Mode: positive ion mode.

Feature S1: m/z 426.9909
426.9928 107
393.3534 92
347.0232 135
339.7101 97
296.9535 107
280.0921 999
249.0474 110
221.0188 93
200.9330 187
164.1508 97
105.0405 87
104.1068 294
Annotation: Losses from the precursor: HPO3 to 347.0232. Fragments with one fitting formula: 104.1068 C5H14NO+.

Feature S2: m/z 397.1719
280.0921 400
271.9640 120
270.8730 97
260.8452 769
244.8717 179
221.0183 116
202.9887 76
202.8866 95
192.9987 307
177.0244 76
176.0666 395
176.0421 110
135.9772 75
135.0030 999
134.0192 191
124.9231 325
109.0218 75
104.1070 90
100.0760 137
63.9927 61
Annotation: Fragments with one fitting formula: 104.1070 C5H14NO+, 100.0760 C5H10NO+.

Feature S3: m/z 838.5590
653.5504 999
559.6058 114
542.6726 113
359.0716 94
215.9932 94
212.8706 94
207.9985 111 C3H8NNaO6P+
142.0623 115
123.0057 87 C4H4NaO3+
74.9628 92
Annotation: Best ion formula, uncertain: C44H82NNaO10P+. Another ion of the same compound would help confirm this.

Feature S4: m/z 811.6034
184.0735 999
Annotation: Likely the lipid PC 38:4 (C46H84NO8P, [M+H]+). The selected precursor is its M+1 isotope peak.

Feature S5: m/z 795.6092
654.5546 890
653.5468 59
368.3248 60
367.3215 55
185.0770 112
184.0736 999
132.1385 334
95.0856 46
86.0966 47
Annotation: Likely the lipid PC O-38:5 (C46H84NO7P, [M+H]+). The selected precursor is its M+1 isotope peak.

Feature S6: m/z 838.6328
184.0735 999 C5H15NO4P+
Annotation: Best ion formula, uncertain: C48H89NO8P+. Another ion of the same compound would help confirm this.

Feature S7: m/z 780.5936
725.8295 70
560.0755 87
534.8725 67
431.2856 67
392.2924 267 C20H43NO4P+
389.3046 999 C25H41O3+
Annotation: Best ion formula, uncertain: C45H83NO7P+. Class: Glycerophospholipids.

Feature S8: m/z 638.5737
603.5309 594
339.2897 999 C21H39O3+
150.3497 82
97.4739 82
96.1911 80
87.6984 65
83.6877 69
75.4009 71
70.7524 80
60.0814 60
56.5660 59
Annotation: Likely formula C39H72O5 ([M+NH4]+, ion C39H76NO5+).

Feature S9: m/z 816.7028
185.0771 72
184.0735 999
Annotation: Likely the lipid SM 42:1;O2 (C47H95N2O6P, [M+H]+). The selected precursor is its M+1 isotope peak.

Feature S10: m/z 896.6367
784.8552 42
722.4996 44 C37H73NO10P+
207.9982 597 C3H8NNaO6P+
184.0733 999
Annotation: Best ion formula, uncertain: C48H92NNaO10P+. Another ion of the same compound would help confirm this.

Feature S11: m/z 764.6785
700.9886 59
568.7699 65
515.1761 57
510.6129 56
493.4246 231 C31H57O4+
465.3941 70 C29H53O4+
158.0856 44
128.9136 47
102.1279 999
71.8911 41
Annotation: Best ion formula, uncertain: C47H90NO6+.

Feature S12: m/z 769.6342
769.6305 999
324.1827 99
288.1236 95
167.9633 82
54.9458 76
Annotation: Best ion formula, uncertain: C47H86NaO6+. Another ion of the same compound would help confirm this.

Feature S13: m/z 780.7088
535.4730 722 C34H63O4+
523.4714 212 C33H63O4+
521.4567 721 C33H61O4+
509.4606 999
507.4424 656 C32H59O4+
495.4430 170 C31H59O4+
481.4338 158
398.9827 132
340.1436 135
281.2993 154
116.1430 128
109.1012 230 C8H13+
101.8940 118
95.0858 196 C7H11+
79.9748 115
77.0868 113
57.0705 116 C4H9+
Annotation: The ion is C48H94NO6+.

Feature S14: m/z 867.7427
867.7414 999 C54H100NaO6+ (precursor)
611.5031 67 C38H68NaO4+
599.5048 39 C39H67O4+
585.4904 92 C38H65O4+
576.0969 20
569.9681 18
563.5068 26 C36H67O4+
510.9859 18
470.9010 18
375.3237 17 C23H44NaO2+
365.2973 19
299.2285 16
192.9881 16
116.9547 16
110.0559 17
104.0216 19
Annotation: Best ion formula, uncertain: C54H100NaO6+. Class: Glycerolipids. A better scan would help confirm this.

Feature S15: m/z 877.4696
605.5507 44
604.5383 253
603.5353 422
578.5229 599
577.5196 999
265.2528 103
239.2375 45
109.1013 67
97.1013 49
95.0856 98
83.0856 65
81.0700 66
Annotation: Fragments with one fitting formula: 109.1013 C8H13+, 95.0856 C7H11+, 83.0856 C6H11+, 81.0700 C6H9+.

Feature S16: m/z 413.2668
413.2665 999 C24H38NaO4+ (precursor)
408.9231 35
301.1419 260 C16H22NaO4+
89.3187 29
86.5016 35
53.3203 27
Annotation: Likely formula C24H38O4 ([M+Na]+, ion C24H38NaO4+). A better scan would help confirm this.
Chance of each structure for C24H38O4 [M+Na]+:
- Dioctyl Phthalate, CCCCCCCCOC(=O)c1ccccc1C(=O)OCCCCCCCC 30%
- Diisooctyl phthalate, CC(C)CCCCCOC(=O)c1ccccc1C(=O)OCCCCCC(C)C 16%
- CCCCCCC(C)OC(=O)c1ccccc1C(=O)OC(C)CCCCCC 6%
- none of these 48%

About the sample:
Species: Homo sapiens
Mass spectrometer: Thermo Q Exactive Orbitrap
Strain: 22Rv1
Extract: butanol-methanol 1:1
Genotype: wild type control
Material: prostate cancer cells
Sample: chromatography: Reversed phase; Acquity CSH C18 (100 x 2.1mm, 1.7um); condition: 22rv1_CTL
Project: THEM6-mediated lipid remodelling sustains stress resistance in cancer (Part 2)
